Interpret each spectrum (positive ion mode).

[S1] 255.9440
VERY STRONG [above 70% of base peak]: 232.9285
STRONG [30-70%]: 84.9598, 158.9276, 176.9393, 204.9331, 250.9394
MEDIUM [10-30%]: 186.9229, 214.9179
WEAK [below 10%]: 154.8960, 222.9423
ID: Reads as inorganic or metal-containing ion. Estimated probability 0.80. Eluted at 0.1 min.

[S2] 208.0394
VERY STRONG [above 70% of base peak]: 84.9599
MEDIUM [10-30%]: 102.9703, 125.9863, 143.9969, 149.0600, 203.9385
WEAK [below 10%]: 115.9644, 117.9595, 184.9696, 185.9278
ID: Reads as inorganic or metal-containing ion. Estimated probability 0.80. Eluted at 0.1 min.

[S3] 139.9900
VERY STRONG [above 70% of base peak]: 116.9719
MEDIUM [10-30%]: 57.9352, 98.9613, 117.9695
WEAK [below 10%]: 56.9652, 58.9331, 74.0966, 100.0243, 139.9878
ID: Reads as inorganic or metal-containing ion. Estimated probability 0.80. Eluted at 0.2 min.

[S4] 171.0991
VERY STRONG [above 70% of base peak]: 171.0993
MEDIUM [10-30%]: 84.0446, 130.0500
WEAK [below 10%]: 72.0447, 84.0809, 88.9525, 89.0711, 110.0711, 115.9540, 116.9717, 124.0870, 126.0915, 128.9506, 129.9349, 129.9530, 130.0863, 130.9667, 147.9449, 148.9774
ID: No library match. No formula scored well. Small ions: 130.0863 C6H12NO2+, 126.0915 C7H12NO+, 124.0870 C6H10N3+. Eluted at 0.3 min.

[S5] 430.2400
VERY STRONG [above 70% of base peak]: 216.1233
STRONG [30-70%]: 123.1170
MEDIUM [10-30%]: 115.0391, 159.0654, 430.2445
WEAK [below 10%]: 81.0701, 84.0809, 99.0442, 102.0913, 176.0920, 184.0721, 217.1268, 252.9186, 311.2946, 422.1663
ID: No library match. No formula scored well. Small ions: 159.0654 C7H11O4+, 123.1170 C9H15+, 115.0391 C5H7O3+, 102.0913 C5H12NO+, 99.0442 C5H7O2+, 84.0809 C5H10N+, 81.0701 C6H9+. Eluted at 0.3 min.

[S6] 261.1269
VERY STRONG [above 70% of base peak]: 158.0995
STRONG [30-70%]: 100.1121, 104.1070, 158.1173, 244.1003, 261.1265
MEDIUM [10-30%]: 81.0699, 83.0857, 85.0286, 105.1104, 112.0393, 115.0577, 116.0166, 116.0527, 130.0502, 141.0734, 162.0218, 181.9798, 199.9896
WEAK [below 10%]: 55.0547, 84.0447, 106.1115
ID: Tentatively 2-[(2-pentyl-1,3-thiazolidine-4-carbonyl)amino]acetic acid, CCCCCC1NC(C(=O)NCC(=O)O)CS1 or a related isomer (C11H20N2O3S, [M+H]+). Estimated probability 0.63. Eluted at 0.3 min.
Fragment ions: 261.1265 C11H21N2O3S+ precursor; 244.1003 C11H18NO3S+ (NH3 lost); 162.0218 C5H8NO3S+ (C6H13N lost); 158.1173 C8H16NO2+ (C3H5NOS lost); 158.0995 C8H16NS+ (C3H5NO3 lost); 141.0734 C8H13S+ (C3H8N2O3 lost); 130.0502 C5H8NO3+ (C6H13NS lost); 116.0527 C5H10NS+ (C6H11NO3 lost); 116.0166 C4H6NOS+ (C7H15NO2 lost); 115.0577 C6H11S+ (C5H10N2O3 lost); 112.0393 C5H6NO2+ (C6H15NOS lost); 104.1070 C5H14NO+ (C6H7NO2S lost); 100.1121 C6H14N+ (C5H7NO3S lost); 85.0286 C4H5O2+ (C7H16N2OS lost); 84.0447 C4H6NO+ (C7H15NO2S lost); 83.0857 C6H11+ (C5H10N2O3S lost); 81.0699 C6H9+ (C5H12N2O3S lost); 55.0547 C4H7+
Structure candidates for C11H20N2O3S [M+H]+, most likely first: 2-[(2-pentyl-1,3-thiazolidine-4-carbonyl)amino]acetic acid, CCCCCC1NC(C(=O)NCC(=O)O)CS1, p=63%; something else, p=37%

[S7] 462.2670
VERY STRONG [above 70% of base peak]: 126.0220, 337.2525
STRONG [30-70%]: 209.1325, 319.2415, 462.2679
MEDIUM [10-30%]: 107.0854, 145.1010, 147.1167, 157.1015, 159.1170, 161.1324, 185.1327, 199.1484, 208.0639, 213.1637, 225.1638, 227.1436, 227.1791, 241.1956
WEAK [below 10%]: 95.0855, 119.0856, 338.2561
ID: Best ion formula, uncertain: C26H40NO4S+. Estimated probability 0.64. Eluted at 0.3 min.
Fragment ions: 462.2679 C26H40NO4S+ precursor; 337.2525 C24H33O+ (C2H7NO3S lost); 319.2415 C24H31+ (C2H9NO4S lost); 241.1956 C18H25+; 227.1791 C17H23+; 227.1436 C16H19O+; 225.1638 C17H21+; 213.1637 C16H21+; 209.1325 C16H17+; 208.0639 C7H14NO4S+; 199.1484 C15H19+; 185.1327 C14H17+; 161.1324 C12H17+; 159.1170 C12H15+; 157.1015 C12H13+; 147.1167 C11H15+; 145.1010 C11H13+; 126.0220 C2H8NO3S+; 119.0856 C9H11+; 107.0854 C8H11+; 95.0855 C7H11+

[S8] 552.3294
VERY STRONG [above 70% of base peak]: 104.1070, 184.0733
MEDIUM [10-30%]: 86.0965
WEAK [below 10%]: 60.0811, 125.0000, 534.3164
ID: Tentatively the lipid LPC 18:2;O2 (C26H50NO9P, [M+H]+). Estimated probability 0.91. Eluted at 0.3 min.
Fragment ions: 184.0733 C5H15NO4P+; 125.0000 C2H6O4P+; 104.1070 C5H14NO+; 86.0965 C5H12N+

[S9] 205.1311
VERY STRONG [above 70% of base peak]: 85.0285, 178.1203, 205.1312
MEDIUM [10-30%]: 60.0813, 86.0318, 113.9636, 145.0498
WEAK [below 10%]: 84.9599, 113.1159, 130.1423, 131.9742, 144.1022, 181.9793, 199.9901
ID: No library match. No formula scored well. Precursor loses HCN to 178.1203. Small ions: 60.0813 C3H10N+. Eluted at 0.4 min.

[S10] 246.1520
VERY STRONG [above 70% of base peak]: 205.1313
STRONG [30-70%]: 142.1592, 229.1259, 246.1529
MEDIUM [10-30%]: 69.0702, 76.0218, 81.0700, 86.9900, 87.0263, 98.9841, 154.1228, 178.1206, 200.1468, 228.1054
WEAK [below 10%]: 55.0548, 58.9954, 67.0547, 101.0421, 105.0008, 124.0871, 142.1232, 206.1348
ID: C12H24NO2S+; most likely C12H23NO2S as [M+H]+. No structure assigned. Estimated probability 0.79. Eluted at 0.4 min.
Fragment ions: 246.1529 C12H24NO2S+ precursor; 229.1259 C12H21O2S+ (NH3 lost); 200.1468 C11H22NS+ (CH2O2 lost); 154.1228 C9H16NO+ (C3H8OS lost); 142.1592 C9H20N+ (C3H4O2S lost); 142.1232 C8H16NO+ (C4H8OS lost); 105.0008 C3H5O2S+ (C9H19N lost); 101.0421 C5H9S+ (C7H15NO2 lost); 87.0263 C4H7S+ (C8H17NO2 lost); 86.9900 C3H3OS+ (C9H21NO lost); 81.0700 C6H9+ (C6H15NO2S lost); 76.0218 C2H6NS+ (C10H18O2 lost); 69.0702 C5H9+ (C7H15NO2S lost); 67.0547 C5H7+ (C7H17NO2S lost); 58.9954 C2H3S+ (C10H21NO2 lost); 55.0548 C4H7+ (C8H17NO2S lost)

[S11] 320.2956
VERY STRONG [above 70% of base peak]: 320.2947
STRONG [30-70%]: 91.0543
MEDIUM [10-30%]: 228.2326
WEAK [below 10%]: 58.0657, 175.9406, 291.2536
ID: C21H38NO+; most likely C21H38NO as [M]+. No structure assigned. Estimated probability 0.74. Eluted at 0.4 min.
Fragment ions: 320.2947 C21H38NO+ precursor; 228.2326 C14H30NO+ (C7H8 lost); 91.0543 C7H7+; 58.0657 C3H8N+
Structure candidates for C21H38NO [M]+, most likely first: benzyl-(2-hydroxydodecyl)-dimethylazanium, CCCCCCCCCCC(O)C[N+](C)(C)Cc1ccccc1, p=40%; benzyl-(11-hydroxydodecyl)-dimethylazanium, CC(O)CCCCCCCCCC[N+](C)(C)Cc1ccccc1, p=4%; something else, p=56%

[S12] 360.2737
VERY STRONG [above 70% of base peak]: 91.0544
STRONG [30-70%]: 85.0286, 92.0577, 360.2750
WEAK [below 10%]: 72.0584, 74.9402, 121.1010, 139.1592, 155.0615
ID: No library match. No formula scored well. Small ions: 121.1010 C9H13+, 91.0544 C7H7+, 85.0286 C4H5O2+. Possible markers: 91.0544 (benzyl or tropylium). Eluted at 0.4 min.

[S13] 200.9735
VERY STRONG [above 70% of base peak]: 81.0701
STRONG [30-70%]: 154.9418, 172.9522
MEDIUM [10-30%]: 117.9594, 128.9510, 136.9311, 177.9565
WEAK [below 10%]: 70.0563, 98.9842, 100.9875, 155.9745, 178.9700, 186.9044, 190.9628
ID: Reads as inorganic or metal-containing ion. Estimated probability 0.65. Eluted at 0.4 min.

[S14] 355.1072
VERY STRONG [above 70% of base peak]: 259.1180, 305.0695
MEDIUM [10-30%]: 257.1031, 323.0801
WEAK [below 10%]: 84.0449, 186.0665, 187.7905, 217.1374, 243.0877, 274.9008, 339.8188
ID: C14H19N4O5S+; most likely C14H18N4O5S as [M+H]+. No structure assigned. Estimated probability 0.93. Eluted at 0.4 min.
Fragment ions: 323.0801 C13H15N4O4S+ (CH4O lost); 305.0695 C13H13N4O3S+ (CH6O2 lost); 257.1031 C13H13N4O2+ (CH6O3S lost); 243.0877 C12H11N4O2+ (C2H8O3S lost); 186.0665 C10H8N3O+ (C4H11NO4S lost); 84.0449 C4H6NO+

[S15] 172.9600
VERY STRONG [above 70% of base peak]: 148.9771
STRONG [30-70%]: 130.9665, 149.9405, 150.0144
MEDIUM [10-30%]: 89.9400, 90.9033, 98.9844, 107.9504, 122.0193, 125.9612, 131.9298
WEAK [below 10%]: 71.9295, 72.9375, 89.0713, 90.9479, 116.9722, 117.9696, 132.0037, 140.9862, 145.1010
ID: Reads as inorganic or metal-containing ion. Estimated probability 0.80. Eluted at 0.5 min.

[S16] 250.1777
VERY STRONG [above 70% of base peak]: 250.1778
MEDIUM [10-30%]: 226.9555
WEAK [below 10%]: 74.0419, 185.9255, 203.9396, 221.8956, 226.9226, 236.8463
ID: Ion formula C13H25NNaO2+; adduct and structure open. Another ion of the same compound would help confirm this. Eluted at 0.5 min.

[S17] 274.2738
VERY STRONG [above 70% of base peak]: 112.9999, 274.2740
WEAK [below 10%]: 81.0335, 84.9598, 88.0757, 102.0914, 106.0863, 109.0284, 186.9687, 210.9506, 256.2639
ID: Best ion formula, uncertain: C16H36NO2+. Eluted at 0.5 min.

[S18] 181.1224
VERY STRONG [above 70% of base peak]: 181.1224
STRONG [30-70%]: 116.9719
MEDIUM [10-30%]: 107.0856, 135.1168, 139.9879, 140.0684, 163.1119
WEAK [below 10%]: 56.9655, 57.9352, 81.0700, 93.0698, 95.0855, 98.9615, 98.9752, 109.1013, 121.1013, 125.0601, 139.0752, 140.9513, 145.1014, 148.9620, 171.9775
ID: [M+H]+ of C11H16O2, probably Dihydroactinidiolide, CC1(C)CCCC2(C)OC(=O)C=C12. Eluted at 0.6 min.

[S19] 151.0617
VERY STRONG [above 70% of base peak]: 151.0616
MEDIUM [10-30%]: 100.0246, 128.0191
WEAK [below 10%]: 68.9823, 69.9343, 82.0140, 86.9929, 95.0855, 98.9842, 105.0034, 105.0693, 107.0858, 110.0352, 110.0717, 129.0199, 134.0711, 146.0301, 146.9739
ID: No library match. No formula scored well. Small ions: 110.0352 C4H4N3O+. Eluted at 0.6 min.

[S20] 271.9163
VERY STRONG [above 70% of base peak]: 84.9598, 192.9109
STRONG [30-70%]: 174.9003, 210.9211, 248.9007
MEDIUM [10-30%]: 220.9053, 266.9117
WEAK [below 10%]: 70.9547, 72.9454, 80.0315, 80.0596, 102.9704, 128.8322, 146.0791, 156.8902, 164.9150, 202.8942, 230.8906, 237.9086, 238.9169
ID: Reads as inorganic or metal-containing ion. Estimated probability 0.80. Eluted at 0.6 min.

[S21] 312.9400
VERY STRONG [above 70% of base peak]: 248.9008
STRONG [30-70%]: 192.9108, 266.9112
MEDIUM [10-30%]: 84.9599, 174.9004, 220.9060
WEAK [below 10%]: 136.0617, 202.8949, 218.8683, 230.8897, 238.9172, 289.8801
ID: Reads as inorganic or metal-containing ion. Estimated probability 0.80. Eluted at 0.6 min.

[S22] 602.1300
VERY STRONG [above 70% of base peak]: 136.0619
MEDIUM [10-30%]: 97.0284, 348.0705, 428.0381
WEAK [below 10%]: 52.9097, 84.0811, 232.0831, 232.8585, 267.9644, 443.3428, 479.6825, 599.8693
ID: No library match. No formula scored well. Small ions: 136.0619 C5H6N5+, 97.0284 C5H5O2+. Possible markers: 136.0619 (protonated adenine). Eluted at 0.7 min.

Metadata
Source: Mus musculus
Acquired on: Q Exactive
Preparation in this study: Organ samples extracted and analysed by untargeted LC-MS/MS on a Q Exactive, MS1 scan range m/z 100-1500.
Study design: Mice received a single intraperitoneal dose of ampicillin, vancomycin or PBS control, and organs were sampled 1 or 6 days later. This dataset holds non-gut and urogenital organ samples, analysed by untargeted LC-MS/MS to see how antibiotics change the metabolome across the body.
Run details: sex: female; material: lung
Data set: ABX 3D Mouse Plates 22-28
